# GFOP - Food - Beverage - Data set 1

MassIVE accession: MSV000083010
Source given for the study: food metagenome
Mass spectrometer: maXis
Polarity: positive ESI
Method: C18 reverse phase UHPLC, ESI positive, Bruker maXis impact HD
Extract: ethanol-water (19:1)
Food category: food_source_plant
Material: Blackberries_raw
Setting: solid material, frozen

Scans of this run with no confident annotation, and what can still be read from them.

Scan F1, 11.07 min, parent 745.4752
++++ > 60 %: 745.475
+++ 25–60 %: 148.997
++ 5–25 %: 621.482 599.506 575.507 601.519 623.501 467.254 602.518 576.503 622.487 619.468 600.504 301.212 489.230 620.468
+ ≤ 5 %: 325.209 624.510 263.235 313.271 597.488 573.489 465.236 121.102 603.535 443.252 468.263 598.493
C41H71NaO8P+; most likely C41H71O8P as [M+Na]+. No structure assigned. A better scan would help confirm this.
Chance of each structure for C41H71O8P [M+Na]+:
  CCC=CCC=CCC=CCCCCCCCC(=O)OC(COC(=O)CCCCCCCC=CCC=CCCCCC)COP(=O)(O)OCC: 30%
  something else: 70%
Peak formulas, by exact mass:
  121.102: C9H13+
  148.997: C2H7NaO4P+
  263.235: C16H32NaO+
  301.212: C18H30NaO2+
  465.236: C23H39NaO6P+
  573.489: C37H65O4+ (loss of C4H6NaO4P)
  599.506: C39H67O4+ (loss of C2H4NaO4P)
  603.535: C39H71O4+ (loss of C2NaO4P)
  621.482: C39H66NaO4+ (loss of C2H5O4P)
  623.501: C39H68NaO4+ (loss of C2H3O4P)
  745.475: precursor

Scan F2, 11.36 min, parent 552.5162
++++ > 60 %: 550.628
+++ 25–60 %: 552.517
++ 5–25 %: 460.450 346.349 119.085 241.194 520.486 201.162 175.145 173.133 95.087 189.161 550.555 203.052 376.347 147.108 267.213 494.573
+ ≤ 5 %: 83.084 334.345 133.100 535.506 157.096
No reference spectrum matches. No confident formula. Fragments with one fitting formula: 173.133 C13H17+, 119.085 C9H11+.

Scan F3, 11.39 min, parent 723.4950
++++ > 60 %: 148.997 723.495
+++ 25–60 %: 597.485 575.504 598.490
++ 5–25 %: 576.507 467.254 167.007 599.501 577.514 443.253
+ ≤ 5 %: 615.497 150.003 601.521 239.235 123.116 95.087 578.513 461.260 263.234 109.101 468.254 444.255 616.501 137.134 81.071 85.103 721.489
Tentatively CCCCCC=CCC=CCCCCCCCC(=O)OCC(COP(=O)(O)OCC)OC(=O)CCCCCCCCCCCCCCC or a related isomer (C39H73O8P, [M+Na]+). Class: Glycerophospholipids.
Chance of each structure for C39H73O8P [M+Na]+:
  1-palmitoyl-2-linoleoyl-glycero-3-phosphoethanol, CCCCCC=CCC=CCCCCCCCC(=O)OC(COC(=O)CCCCCCCCCCCCCCC)COP(=O)(O)OCC: 30%
  CCCCCC=CCC=CCCCCCCCC(=O)OCC(COP(=O)(O)OCC)OC(=O)CCCCCCCCCCCCCCC: 20%
  CCCCCC=CCC=CCCCCCCCC(=O)OC(COC(=O)C(C)CCCCCCCCCCCCC)COP(=O)(O)OCC: 4%
  something else: 46%
Peak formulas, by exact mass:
  148.997: C2H7NaO4P+
  167.007: C2H9NaO5P+
  467.254: C23H41NaO6P+
  575.504: C37H67O4+ (loss of C2H6NaO4P)
  599.501: C37H68NaO4+ (loss of C2H5O4P)

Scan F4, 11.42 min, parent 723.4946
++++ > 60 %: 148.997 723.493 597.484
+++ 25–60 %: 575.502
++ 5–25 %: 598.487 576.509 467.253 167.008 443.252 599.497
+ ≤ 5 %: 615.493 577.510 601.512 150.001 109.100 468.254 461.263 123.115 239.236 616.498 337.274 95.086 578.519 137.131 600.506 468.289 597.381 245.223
Tentatively CCCCCC=CCC=CCCCCCCCC(=O)OCC(COP(=O)(O)OCC)OC(=O)CCCCCCCCCCCCCCC or a related isomer (C39H73O8P, [M+Na]+). Class: Glycerophospholipids.
Chance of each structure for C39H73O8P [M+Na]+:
  1-palmitoyl-2-linoleoyl-glycero-3-phosphoethanol, CCCCCC=CCC=CCCCCCCCC(=O)OC(COC(=O)CCCCCCCCCCCCCCC)COP(=O)(O)OCC: 30%
  CCCCCC=CCC=CCCCCCCCC(=O)OCC(COP(=O)(O)OCC)OC(=O)CCCCCCCCCCCCCCC: 20%
  CCCCCC=CCC=CCCCCCCCC(=O)OC(COC(=O)C(C)CCCCCCCCCCCCC)COP(=O)(O)OCC: 4%
  something else: 46%
Peak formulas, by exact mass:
  148.997: C2H7NaO4P+
  167.008: C2H9NaO5P+
  443.252: C21H41NaO6P+
  467.253: C23H41NaO6P+
  599.497: C37H68NaO4+ (loss of C2H5O4P)
  615.493: C37H68NaO5+ (loss of C2H5O3P)
  723.493: precursor

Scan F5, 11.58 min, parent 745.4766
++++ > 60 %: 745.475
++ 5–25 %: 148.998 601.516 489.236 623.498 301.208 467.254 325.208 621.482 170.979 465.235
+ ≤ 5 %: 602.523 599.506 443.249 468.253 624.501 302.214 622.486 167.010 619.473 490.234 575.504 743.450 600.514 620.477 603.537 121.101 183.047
C41H71NaO8P+; most likely C41H71O8P as [M+Na]+. No structure assigned. Class: Glycerophospholipids. A better scan would help confirm this.
Chance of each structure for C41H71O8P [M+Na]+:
  CCC=CCC=CCC=CCCCCCCCC(=O)OC(COC(=O)CCCCCCCC=CCC=CCCCCC)COP(=O)(O)OCC: 30%
  something else: 70%
Peak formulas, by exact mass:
  121.101: C9H13+
  148.998: C2H7NaO4P+
  465.235: C23H39NaO6P+
  489.236: C25H39NaO6P+
  599.506: C39H67O4+ (loss of C2H4NaO4P)
  603.537: C39H71O4+ (loss of C2NaO4P)
  621.482: C39H66NaO4+ (loss of C2H5O4P)
  623.498: C39H68NaO4+ (loss of C2H3O4P)
  745.475: precursor

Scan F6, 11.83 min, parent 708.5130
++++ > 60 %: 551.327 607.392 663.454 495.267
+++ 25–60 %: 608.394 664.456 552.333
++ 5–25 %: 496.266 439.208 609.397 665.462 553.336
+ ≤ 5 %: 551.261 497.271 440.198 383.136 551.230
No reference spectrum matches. Formula candidates: C51H66NO+ 0.15. Precursor loses C2H7N to 663.454.

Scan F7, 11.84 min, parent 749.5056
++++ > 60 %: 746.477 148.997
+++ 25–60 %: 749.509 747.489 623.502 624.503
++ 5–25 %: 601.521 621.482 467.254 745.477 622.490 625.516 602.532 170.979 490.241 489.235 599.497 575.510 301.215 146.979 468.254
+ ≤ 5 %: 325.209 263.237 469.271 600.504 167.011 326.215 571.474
Ion formula C41H75NaO8P+; adduct and structure open. Class: Glycerophospholipids.
Peak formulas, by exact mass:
  148.997: C2H7NaO4P+
  263.237: C18H31O+
  601.521: C39H69O4+ (loss of C2H6NaO4P)
  625.516: C39H70NaO4+ (loss of C2H5O4P)
  749.509: precursor

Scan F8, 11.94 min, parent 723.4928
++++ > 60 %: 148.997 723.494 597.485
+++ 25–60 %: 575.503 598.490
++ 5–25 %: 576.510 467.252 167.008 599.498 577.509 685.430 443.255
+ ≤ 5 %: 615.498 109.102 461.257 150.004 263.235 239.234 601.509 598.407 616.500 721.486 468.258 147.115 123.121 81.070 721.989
Tentatively CCCCCC=CCC=CCCCCCCCC(=O)OCC(COP(=O)(O)OCC)OC(=O)CCCCCCCCCCCCCCC or a related isomer (C39H73O8P, [M+Na]+). Class: Glycerophospholipids.
Chance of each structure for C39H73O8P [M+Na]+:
  1-palmitoyl-2-linoleoyl-glycero-3-phosphoethanol, CCCCCC=CCC=CCCCCCCCC(=O)OC(COC(=O)CCCCCCCCCCCCCCC)COP(=O)(O)OCC: 30%
  CCCCCC=CCC=CCCCCCCCC(=O)OCC(COP(=O)(O)OCC)OC(=O)CCCCCCCCCCCCCCC: 20%
  CCCCCC=CCC=CCCCCCCCC(=O)OC(COC(=O)C(C)CCCCCCCCCCCCC)COP(=O)(O)OCC: 4%
  something else: 46%
Peak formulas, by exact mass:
  148.997: C2H7NaO4P+
  167.008: C2H9NaO5P+
  467.252: C23H41NaO6P+
  599.498: C37H68NaO4+ (loss of C2H5O4P)
  723.494: precursor
